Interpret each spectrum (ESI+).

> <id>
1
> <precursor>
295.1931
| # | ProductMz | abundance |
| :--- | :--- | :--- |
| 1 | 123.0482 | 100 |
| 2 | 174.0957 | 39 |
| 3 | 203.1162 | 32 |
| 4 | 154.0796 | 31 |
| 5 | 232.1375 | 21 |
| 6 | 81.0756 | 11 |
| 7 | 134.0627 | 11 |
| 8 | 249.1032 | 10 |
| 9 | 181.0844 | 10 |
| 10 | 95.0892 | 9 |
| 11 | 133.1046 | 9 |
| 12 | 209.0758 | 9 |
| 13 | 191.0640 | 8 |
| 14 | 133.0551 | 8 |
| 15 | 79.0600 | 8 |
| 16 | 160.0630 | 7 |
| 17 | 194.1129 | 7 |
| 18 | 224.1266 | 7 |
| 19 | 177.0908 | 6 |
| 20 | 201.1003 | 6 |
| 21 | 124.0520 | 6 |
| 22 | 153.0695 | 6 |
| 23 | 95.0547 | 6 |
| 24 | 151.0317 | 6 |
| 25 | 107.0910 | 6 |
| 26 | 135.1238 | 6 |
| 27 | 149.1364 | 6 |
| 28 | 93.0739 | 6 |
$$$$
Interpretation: Best ion formula, uncertain: C17H27O4+. The call may need more than this one scan. Some main peaks are unassigned, so the spectrum may be mixed. tR 5.5 min.

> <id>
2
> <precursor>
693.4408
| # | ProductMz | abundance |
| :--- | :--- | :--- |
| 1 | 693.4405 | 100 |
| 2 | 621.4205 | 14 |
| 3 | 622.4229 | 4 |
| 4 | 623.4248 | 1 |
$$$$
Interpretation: Ion C33H66NaO13+, likely [M+Na]+ of C33H66O13; structure open. Another ion of the same compound would help confirm this. tR 6.0 min.

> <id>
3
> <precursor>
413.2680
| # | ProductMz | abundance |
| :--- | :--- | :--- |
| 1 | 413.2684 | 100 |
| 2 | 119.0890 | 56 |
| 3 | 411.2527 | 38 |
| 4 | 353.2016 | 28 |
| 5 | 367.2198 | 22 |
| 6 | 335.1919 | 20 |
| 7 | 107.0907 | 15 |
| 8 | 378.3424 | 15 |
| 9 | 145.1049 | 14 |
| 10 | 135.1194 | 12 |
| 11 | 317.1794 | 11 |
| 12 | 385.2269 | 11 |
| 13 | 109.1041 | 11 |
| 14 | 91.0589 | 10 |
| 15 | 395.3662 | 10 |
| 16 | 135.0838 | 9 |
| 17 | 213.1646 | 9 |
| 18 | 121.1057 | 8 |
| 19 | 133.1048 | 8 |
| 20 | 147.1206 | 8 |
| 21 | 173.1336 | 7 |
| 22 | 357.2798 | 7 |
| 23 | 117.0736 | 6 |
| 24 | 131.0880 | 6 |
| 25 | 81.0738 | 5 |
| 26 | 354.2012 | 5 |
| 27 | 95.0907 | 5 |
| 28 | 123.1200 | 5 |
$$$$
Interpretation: Best ion formula, uncertain: C24H38NaO4+. Some main peaks are unassigned, so the spectrum may be mixed. tR 6.0 min.

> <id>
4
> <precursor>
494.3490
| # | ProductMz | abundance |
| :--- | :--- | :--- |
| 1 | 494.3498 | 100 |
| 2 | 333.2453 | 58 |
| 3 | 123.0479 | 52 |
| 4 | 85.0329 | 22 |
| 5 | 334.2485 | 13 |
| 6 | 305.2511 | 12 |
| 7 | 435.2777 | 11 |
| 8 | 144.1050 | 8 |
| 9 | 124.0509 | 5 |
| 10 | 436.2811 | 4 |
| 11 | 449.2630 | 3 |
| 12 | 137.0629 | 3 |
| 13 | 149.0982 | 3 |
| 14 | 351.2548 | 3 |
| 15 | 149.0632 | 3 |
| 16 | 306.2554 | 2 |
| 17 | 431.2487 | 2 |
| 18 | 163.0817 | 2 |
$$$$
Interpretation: Best ion formula, uncertain: C28H48NO6+. This scan alone may not settle the call. tR 5.7 min.

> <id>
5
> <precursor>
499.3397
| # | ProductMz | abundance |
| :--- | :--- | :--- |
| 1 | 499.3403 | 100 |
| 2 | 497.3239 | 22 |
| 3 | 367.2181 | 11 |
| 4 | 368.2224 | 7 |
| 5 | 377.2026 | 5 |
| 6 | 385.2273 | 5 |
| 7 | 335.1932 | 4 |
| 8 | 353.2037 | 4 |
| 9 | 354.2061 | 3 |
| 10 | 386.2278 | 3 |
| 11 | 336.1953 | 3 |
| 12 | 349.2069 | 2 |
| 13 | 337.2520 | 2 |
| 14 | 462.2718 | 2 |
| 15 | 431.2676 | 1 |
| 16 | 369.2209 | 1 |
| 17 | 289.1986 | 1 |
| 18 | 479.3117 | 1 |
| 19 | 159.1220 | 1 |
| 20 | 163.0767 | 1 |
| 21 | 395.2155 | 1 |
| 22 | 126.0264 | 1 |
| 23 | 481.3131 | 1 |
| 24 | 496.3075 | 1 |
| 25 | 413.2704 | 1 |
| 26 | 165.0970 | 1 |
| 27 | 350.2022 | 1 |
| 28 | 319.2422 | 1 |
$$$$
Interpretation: Best ion formula, uncertain: C29H48NaO5+. This scan alone may not settle the call. tR 5.9 min.

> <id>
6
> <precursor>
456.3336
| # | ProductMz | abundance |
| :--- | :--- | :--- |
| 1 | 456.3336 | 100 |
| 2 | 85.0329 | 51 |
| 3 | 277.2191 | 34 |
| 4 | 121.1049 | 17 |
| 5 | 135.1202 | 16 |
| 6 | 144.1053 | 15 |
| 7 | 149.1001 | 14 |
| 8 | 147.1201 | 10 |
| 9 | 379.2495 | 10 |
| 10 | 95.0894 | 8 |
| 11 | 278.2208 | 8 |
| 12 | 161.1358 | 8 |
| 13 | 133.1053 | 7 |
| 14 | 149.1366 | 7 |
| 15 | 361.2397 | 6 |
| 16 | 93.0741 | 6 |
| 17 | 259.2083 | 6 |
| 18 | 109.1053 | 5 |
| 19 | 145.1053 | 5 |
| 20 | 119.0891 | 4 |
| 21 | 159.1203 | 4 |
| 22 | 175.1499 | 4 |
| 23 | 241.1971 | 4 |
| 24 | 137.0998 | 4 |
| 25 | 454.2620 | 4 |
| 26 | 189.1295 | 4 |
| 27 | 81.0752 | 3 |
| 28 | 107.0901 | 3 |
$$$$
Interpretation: Best ion formula, uncertain: C25H46NO6+. This scan alone may not settle the call. tR 5.6 min.

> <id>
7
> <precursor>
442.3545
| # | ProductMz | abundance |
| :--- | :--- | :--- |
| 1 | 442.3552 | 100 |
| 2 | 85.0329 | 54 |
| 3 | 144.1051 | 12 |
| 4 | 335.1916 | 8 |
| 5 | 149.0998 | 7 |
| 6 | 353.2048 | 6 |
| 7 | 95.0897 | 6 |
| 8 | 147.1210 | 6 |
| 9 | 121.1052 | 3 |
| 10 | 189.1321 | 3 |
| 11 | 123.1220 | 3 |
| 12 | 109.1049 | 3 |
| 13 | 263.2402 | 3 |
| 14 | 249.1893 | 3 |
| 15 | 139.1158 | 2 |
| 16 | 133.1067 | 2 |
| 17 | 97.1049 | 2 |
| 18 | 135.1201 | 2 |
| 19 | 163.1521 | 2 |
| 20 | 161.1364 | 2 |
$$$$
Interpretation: Best ion formula, uncertain: C25H48NO5+. tR 5.7 min.

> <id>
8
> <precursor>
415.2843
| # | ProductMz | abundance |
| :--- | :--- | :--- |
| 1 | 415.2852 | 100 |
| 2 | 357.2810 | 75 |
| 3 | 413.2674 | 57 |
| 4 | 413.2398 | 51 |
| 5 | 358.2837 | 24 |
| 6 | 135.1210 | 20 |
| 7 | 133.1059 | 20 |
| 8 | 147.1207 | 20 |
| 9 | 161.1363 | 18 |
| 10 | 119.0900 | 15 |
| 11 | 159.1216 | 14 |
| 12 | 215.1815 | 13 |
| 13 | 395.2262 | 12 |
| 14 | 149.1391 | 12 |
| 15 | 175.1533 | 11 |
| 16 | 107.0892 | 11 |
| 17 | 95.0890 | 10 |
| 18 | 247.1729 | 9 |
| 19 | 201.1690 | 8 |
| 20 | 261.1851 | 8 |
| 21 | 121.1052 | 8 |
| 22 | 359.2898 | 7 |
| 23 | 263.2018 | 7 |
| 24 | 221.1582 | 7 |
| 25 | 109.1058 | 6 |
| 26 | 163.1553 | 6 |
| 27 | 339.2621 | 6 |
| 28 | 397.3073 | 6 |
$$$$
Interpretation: The ion is C24H40NaO4+. This scan alone may not settle the call. tR 6.2 min.

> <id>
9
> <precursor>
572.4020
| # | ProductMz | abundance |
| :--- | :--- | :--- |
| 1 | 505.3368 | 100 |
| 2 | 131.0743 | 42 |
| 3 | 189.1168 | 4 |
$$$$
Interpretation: The ion is C27H58NO11+. Likely class: Organooxygen compounds. This scan alone may not settle the call. tR 5.5 min.
Fragment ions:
505.3368 C26H49O9+ loss of CH9NO2

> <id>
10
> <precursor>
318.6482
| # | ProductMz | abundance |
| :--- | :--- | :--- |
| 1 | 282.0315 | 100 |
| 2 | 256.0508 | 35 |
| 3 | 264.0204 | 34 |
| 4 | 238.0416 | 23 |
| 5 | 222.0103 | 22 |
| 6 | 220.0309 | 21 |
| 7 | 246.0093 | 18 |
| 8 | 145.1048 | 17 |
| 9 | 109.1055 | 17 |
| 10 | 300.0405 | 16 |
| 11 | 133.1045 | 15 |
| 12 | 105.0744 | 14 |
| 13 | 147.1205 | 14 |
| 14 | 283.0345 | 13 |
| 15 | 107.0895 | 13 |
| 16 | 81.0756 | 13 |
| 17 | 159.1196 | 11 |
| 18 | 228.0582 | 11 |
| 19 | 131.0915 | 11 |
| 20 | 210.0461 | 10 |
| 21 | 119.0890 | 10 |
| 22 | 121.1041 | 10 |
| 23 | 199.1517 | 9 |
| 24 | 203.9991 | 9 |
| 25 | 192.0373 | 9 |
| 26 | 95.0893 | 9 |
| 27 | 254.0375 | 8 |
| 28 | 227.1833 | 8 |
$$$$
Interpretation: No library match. No confident formula. tR 5.9 min.

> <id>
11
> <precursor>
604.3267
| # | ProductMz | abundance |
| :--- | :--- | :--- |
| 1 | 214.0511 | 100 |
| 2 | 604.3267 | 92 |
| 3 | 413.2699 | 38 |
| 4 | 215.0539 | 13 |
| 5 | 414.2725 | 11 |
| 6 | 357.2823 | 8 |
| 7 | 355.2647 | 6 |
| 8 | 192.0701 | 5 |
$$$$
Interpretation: Best ion formula, uncertain: C34H47NNaO7+. tR 6.3 min.
Fragment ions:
604.3267 C34H47NNaO7+ (precursor)
357.2823 C24H37O2+
214.0511 C12H8NO3+
Structure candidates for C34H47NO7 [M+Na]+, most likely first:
CC(CCC(=O)O)C1CCC2C3C(O)CC4CC(OC(=O)CC5C(=O)Nc6ccccc65)CCC4(C)C3CC(O)C12C (in silico), p=0.23
other, p=0.77

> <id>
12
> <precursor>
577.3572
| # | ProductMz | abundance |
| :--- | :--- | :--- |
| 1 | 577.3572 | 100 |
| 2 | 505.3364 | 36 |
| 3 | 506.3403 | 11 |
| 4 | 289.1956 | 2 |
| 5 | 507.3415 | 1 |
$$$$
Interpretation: Ion C27H54NaO11+, likely [M+Na]+ of C27H54O11; structure open. Another ion of the same compound would help confirm this. tR 5.4 min.

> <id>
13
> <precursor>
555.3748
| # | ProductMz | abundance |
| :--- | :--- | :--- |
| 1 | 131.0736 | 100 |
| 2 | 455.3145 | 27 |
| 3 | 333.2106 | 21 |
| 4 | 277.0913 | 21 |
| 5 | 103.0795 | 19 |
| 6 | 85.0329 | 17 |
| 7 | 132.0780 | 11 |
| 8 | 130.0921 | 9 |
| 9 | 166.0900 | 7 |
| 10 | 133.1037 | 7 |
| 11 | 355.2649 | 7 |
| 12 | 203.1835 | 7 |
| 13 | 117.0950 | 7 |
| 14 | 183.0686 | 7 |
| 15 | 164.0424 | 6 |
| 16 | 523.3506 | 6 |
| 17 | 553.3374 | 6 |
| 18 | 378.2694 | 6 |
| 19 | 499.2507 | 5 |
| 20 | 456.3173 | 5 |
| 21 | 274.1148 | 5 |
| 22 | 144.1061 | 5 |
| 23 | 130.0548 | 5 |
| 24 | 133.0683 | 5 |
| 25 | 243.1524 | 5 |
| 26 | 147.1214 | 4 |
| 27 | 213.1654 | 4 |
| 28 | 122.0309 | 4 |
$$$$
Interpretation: Best ion formula, uncertain: C27H55O11+. Another ion of the same compound would help confirm this. Some main peaks are unassigned, so the spectrum may be mixed. tR 5.5 min.

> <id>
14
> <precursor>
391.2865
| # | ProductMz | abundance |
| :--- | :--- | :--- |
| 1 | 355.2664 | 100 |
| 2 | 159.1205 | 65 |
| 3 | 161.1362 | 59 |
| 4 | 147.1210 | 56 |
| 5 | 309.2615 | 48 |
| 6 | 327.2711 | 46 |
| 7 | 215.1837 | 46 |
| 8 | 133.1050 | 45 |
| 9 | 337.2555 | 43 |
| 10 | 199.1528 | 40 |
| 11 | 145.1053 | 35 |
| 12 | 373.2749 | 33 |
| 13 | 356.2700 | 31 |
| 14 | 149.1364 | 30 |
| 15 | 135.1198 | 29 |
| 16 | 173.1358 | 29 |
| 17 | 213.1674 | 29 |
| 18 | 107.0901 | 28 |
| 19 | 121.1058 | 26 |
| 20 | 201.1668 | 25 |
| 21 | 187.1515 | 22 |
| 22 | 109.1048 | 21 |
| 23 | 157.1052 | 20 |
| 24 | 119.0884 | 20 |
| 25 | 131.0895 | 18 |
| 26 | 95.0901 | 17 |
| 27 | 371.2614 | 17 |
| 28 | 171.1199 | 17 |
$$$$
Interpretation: The ion is C24H39O4+. This scan alone may not settle the call. Some main peaks are unassigned, so the spectrum may be mixed. tR 5.7 min.

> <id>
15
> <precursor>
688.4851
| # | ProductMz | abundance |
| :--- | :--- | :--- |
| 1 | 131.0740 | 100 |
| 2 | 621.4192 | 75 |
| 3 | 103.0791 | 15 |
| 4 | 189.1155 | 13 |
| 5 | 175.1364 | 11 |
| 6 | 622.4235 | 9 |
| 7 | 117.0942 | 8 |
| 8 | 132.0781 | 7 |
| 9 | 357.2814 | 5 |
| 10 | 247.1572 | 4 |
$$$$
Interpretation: Best ion formula, uncertain: C33H70NO13+. This scan alone may not settle the call. tR 6.1 min.
Fragment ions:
621.4192 C32H61O11+ loss of CH9NO2
357.2814 C24H37O2+
247.1572 C12H23O5+

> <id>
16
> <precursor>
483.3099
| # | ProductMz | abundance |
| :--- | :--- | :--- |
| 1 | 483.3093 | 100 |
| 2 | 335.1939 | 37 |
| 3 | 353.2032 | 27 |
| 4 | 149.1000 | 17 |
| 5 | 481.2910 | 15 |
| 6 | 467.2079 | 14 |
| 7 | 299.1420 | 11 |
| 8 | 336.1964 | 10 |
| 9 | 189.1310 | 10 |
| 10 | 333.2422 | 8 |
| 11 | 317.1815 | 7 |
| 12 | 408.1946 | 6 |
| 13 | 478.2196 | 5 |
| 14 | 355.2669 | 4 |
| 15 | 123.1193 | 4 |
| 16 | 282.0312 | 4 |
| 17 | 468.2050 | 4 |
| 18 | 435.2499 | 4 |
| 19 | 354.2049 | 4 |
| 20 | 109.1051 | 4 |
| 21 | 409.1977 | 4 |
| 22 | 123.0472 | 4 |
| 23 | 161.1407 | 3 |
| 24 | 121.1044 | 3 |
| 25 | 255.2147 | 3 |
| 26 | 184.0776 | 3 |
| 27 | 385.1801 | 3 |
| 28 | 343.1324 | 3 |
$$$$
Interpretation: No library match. No confident formula. tR 6.0 min.

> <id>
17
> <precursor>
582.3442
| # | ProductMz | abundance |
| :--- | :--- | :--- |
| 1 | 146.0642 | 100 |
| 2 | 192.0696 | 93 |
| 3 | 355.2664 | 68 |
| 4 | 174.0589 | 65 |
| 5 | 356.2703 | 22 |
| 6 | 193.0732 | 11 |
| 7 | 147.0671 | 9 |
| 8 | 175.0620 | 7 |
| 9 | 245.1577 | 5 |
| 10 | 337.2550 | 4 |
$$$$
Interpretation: The ion is C34H48NO7+. This scan alone may not settle the call. Some main peaks are unassigned, so the spectrum may be mixed. tR 6.2 min.

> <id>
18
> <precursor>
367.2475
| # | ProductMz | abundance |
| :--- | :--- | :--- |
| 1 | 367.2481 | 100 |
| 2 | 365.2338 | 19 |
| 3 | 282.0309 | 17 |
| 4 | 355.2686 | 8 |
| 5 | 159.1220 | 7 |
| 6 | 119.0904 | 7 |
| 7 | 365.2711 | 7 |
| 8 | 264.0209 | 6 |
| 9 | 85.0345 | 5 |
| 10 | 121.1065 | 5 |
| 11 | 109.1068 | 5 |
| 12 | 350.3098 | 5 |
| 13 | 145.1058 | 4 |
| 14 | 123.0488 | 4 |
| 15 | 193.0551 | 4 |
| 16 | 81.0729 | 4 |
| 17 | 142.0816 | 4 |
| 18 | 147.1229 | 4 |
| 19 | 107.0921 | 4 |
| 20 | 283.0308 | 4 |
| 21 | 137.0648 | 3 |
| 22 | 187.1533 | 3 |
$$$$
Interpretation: Best ion formula, uncertain: C21H35O5+. This scan alone may not settle the call. tR 6.0 min.

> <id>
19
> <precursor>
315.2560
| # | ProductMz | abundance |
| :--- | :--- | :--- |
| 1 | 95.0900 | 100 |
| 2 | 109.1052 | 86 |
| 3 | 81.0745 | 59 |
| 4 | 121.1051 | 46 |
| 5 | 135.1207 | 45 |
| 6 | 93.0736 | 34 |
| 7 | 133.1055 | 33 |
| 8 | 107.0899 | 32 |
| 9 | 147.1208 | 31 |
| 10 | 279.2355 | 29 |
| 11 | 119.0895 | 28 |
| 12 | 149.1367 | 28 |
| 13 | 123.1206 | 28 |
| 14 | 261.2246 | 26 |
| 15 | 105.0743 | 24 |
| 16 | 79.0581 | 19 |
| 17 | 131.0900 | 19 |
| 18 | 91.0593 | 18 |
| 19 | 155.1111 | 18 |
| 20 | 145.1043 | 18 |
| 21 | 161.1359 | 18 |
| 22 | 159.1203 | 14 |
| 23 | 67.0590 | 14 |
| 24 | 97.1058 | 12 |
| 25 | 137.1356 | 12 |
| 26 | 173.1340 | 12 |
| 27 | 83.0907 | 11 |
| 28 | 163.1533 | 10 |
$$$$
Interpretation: Ion C18H35O4+, likely [M+H]+ of C18H34O4; structure open. Some main peaks are unassigned, so the spectrum may be mixed. tR 5.8 min.

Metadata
Organism or sample type: Mus musculus
Instrument: impact
Study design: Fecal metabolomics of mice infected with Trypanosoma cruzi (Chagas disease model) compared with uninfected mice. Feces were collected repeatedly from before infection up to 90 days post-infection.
Sample metadata: health: Chagas disease (infected); infection phase: post; latitude and longitude as deposited: 32.84 N, 117.26 W; extract: 50% methanol; time: day 28 post-infection; material: feces; treatment: Trypanosoma cruzi infection (CL+Luc); method: LC-MS C18 positive ESI, maXis Impact
Tags: Chagas, fecal, Trypanosoma cruzi
